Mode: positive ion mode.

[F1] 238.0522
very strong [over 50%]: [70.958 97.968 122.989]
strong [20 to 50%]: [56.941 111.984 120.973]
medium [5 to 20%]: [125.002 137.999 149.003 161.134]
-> Likely inorganic or metal-containing ion.

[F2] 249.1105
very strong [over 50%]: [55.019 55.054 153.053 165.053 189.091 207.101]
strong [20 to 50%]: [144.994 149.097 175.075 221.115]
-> Losses from the precursor: CO to 221.115, C2H2O to 207.101. Low-mass fragments fit 55.054 C4H7+. Formula: undetermined. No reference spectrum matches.

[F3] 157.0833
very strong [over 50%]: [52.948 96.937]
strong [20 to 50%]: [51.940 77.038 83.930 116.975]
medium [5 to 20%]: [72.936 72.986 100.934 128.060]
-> Likely inorganic or metal-containing ion.

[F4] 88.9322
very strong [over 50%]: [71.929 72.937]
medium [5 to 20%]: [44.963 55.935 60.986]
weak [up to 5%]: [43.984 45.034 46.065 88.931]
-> Likely inorganic or metal-containing ion.

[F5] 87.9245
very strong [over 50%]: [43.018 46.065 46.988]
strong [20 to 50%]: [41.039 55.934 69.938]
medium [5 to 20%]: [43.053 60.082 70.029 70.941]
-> Likely inorganic or metal-containing ion.

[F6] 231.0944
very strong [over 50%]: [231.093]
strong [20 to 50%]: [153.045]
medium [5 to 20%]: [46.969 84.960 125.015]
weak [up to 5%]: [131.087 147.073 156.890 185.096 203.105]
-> Ion formula probably C14H16OP+. The call may need more than this one scan.

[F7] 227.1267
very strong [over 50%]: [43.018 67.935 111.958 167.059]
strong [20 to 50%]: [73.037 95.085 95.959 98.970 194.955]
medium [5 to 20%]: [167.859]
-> Losses from the precursor: C5H8O4 to 95.085. Low-mass fragments fit 95.085 C7H11+, 43.018 C2H3O+. Formula: undetermined. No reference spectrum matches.

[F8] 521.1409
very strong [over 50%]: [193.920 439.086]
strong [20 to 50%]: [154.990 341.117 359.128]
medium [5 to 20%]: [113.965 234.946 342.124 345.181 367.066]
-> Ranked ion formulas (unconfirmed): C24H29N2O7S2+ 0.15. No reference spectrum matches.

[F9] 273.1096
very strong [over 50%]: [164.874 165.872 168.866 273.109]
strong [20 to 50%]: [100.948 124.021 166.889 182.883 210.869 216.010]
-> Formula: undetermined. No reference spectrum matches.

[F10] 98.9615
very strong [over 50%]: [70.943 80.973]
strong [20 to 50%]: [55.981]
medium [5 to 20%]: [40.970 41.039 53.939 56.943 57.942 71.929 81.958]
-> Likely inorganic or metal-containing ion.

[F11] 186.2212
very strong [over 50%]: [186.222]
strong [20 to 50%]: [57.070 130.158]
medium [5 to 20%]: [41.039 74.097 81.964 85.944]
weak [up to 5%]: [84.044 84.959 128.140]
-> Losses from the precursor: C4H8 to 130.158. Low-mass fragments fit 130.158 C8H20N+, 74.097 C4H12N+, 57.070 C4H9+. Formula: undetermined. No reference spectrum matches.

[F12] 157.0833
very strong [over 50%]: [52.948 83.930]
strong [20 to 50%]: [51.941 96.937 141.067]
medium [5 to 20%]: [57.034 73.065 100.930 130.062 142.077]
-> Likely inorganic or metal-containing ion.

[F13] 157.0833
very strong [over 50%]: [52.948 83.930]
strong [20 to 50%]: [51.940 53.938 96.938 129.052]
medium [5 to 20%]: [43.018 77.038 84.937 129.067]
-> Likely inorganic or metal-containing ion.

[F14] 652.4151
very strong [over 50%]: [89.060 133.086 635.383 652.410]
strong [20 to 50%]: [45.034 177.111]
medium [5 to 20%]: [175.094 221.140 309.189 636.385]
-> [M+NH4]+ of C28H58O15, probably HO-PEG14-OH, OCCOCCOCCOCCOCCOCCOCCOCCOCCOCCOCCOCCOCCOCCO. Class: Organooxygen compounds.
Annotated peaks: 45.034 = C2H5O+ | 89.060 = C4H9O2+ (piece *CCOCCO) | 133.086 = C6H13O3+ (piece *CCOCCOCCO) | 177.111 = C8H17O4+ (piece *CCOCCOCCOCCO) | 309.189 = C14H29O7+ (piece *CCOCCOCCOCCOCCOCCOCCO) | 635.383 = C28H59O15+ loss of NH3 | 652.410 = C28H62NO15+ precursor
Candidates for C28H58O15 [M+NH4]+, with the chance of each: HO-PEG14-OH, OCCOCCOCCOCCOCCOCCOCCOCCOCCOCCOCCOCCOCCOCCO, p=0.84 | not listed, p=0.16

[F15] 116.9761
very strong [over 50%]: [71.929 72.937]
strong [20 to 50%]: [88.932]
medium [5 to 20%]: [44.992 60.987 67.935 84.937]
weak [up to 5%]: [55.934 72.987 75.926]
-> Likely inorganic or metal-containing ion.

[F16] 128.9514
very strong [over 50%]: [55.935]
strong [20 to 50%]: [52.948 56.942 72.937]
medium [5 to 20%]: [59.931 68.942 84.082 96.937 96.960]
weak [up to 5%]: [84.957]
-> Likely inorganic or metal-containing ion.

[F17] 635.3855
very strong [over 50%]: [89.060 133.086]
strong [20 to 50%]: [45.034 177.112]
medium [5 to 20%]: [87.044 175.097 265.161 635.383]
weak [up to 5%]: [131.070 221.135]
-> [M+H]+ of C28H58O15, probably HO-PEG14-OH, OCCOCCOCCOCCOCCOCCOCCOCCOCCOCCOCCOCCOCCOCCO.
Annotated peaks: 45.034 = C2H5O+ | 87.044 = C4H7O2+ | 89.060 = C4H9O2+ (piece *CCOCCO) | 131.070 = C6H11O3+ | 133.086 = C6H13O3+ (piece *CCOCCOCCO) | 175.097 = C8H15O4+ | 177.112 = C8H17O4+ (piece *CCOCCOCCOCCO) | 635.383 = C28H59O15+ precursor
Candidates for C28H58O15 [M+H]+, with the chance of each: HO-PEG14-OH, OCCOCCOCCOCCOCCOCCOCCOCCOCCOCCOCCOCCOCCOCCO, p=0.79 | not listed, p=0.21

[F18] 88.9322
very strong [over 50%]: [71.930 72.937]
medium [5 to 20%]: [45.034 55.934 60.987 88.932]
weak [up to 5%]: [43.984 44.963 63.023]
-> Likely inorganic or metal-containing ion.

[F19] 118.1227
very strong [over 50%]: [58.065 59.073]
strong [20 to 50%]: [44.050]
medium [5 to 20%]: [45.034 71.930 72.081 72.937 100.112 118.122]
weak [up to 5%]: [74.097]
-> [M+H]+ of C6H15NO, probably N,N-Diethylethanolamine, CCN(CC)CCO.
Annotated peaks: 44.050 = C2H6N+ loss of C4H10O | 45.034 = C2H5O+ loss of C4H11N | 58.065 = C3H8N+ loss of C3H8O | 72.081 = C4H10N+ loss of C2H6O | 100.112 = C6H14N+ loss of H2O | 118.122 = C6H16NO+ precursor
Candidates for C6H15NO [M+H]+, with the chance of each: N,N-Diethylethanolamine, CCN(CC)CCO, p=0.79 | not listed, p=0.21

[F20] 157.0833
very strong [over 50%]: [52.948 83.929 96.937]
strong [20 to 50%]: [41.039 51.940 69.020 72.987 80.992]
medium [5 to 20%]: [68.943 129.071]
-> Formula: undetermined. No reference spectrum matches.

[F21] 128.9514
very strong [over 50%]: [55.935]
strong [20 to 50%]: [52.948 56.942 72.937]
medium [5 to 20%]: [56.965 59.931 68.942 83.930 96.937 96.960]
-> Likely inorganic or metal-containing ion.

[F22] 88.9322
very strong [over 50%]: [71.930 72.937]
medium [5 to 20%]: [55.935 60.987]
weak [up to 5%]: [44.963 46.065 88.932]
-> Likely inorganic or metal-containing ion.

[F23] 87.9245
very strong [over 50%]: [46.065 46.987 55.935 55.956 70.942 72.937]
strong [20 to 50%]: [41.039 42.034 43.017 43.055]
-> Formula: undetermined. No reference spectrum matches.

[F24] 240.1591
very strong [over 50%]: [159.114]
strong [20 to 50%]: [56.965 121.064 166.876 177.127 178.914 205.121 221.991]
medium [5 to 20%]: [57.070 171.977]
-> Ion formula probably C13H22NO3+. Some main peaks are unassigned, so the spectrum may be mixed.

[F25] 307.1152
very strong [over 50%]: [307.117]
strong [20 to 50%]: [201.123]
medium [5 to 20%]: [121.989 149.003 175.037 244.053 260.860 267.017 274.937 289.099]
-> Formula: undetermined. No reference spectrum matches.

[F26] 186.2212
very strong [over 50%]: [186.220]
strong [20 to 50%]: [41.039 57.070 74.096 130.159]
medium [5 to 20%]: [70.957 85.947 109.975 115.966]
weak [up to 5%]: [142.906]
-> Ion formula probably C12H28N+. The call may need more than this one scan.
Annotated peaks: 41.039 = C3H5+ | 57.070 = C4H9+ | 74.096 = C4H12N+ | 130.159 = C8H20N+ loss of C4H8 | 186.220 = C12H28N+ precursor

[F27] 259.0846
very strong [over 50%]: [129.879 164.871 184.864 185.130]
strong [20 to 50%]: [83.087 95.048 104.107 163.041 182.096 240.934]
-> Low-mass fragments fit 104.107 C5H14NO+. Often a marker: 104.107 (choline); isomers are possible. Formula: undetermined. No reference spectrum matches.

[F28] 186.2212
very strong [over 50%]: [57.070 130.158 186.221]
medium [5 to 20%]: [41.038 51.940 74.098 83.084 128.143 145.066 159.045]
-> Ion formula probably C12H28N+. The call may need more than this one scan.
Annotated peaks: 41.038 = C3H5+ | 57.070 = C4H9+ | 83.084 = C6H11+ | 128.143 = C8H18N+ loss of C4H10 | 130.158 = C8H20N+ loss of C4H8 | 186.221 = C12H28N+ precursor

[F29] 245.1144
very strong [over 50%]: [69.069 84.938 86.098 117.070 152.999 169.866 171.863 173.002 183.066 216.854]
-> Low-mass fragments fit 117.070 C9H9+, 69.069 C5H9+. Formula: undetermined. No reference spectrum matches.

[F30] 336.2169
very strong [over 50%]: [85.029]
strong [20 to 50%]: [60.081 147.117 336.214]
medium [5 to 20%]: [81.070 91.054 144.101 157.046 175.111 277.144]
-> A weak lead: CAR 12:4, C19H29NO4, [M+H]+.
Annotated peaks: 60.081 = C3H10N+ | 81.070 = C6H9+ | 85.029 = C4H5O2+ | 91.054 = C7H7+ | 144.101 = C7H14NO2+ | 147.117 = C11H15+ | 175.111 = C12H15O+ | 277.144 = C16H21O4+ loss of C3H9N | 336.214 = C19H30NO4+ precursor

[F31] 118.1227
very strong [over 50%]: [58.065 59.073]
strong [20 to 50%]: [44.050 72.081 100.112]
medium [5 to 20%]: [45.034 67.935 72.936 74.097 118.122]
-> [M+H]+ of C6H15NO, probably N,N-Diethylethanolamine, CCN(CC)CCO.
Annotated peaks: 44.050 = C2H6N+ loss of C4H10O | 45.034 = C2H5O+ loss of C4H11N | 58.065 = C3H8N+ loss of C3H8O | 72.081 = C4H10N+ loss of C2H6O | 74.097 = C4H12N+ loss of C2H4O | 100.112 = C6H14N+ loss of H2O | 118.122 = C6H16NO+ precursor
Candidates for C6H15NO [M+H]+, with the chance of each: N,N-Diethylethanolamine, CCN(CC)CCO, p=0.80 | not listed, p=0.20

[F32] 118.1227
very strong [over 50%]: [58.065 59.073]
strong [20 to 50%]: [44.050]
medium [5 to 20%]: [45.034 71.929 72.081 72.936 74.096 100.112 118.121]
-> [M+H]+ of C6H15NO, probably N,N-Diethylethanolamine, CCN(CC)CCO. Class: Organonitrogen compounds.
Annotated peaks: 44.050 = C2H6N+ loss of C4H10O | 45.034 = C2H5O+ loss of C4H11N | 58.065 = C3H8N+ loss of C3H8O | 72.081 = C4H10N+ loss of C2H6O | 74.096 = C4H12N+ loss of C2H4O | 100.112 = C6H14N+ loss of H2O | 118.121 = C6H16NO+ precursor
Candidates for C6H15NO [M+H]+, with the chance of each: N,N-Diethylethanolamine, CCN(CC)CCO, p=0.79 | not listed, p=0.21

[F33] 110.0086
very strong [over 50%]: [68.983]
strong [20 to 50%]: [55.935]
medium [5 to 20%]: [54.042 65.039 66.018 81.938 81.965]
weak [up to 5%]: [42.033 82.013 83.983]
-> Likely inorganic or metal-containing ion.

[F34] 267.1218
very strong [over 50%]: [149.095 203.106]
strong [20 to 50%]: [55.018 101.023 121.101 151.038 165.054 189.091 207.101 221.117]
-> Losses from the precursor: CH2O2 to 221.117, C2H4O2 to 207.101, CH2O2 + H2O to 203.106. Ranked ion formulas (unconfirmed): C14H19O5+ 0.78. If right, neutral C14H18O5, [M+H]+. If C14H19O5+: main product ions: 221.117 C13H17O3+, 207.101 C12H15O3+, 203.106 C13H15O2+, 189.091 C12H13O2+, 165.054 C9H9O3+, 151.038 C8H7O3+, 149.095 C10H13O+, 121.101 C9H13+, 101.023 C4H5O3+, 55.018 C3H3O+. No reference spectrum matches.

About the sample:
Sample origin: Homo sapiens
Acquired on: 6545 Q-TOF LC/MS
Project: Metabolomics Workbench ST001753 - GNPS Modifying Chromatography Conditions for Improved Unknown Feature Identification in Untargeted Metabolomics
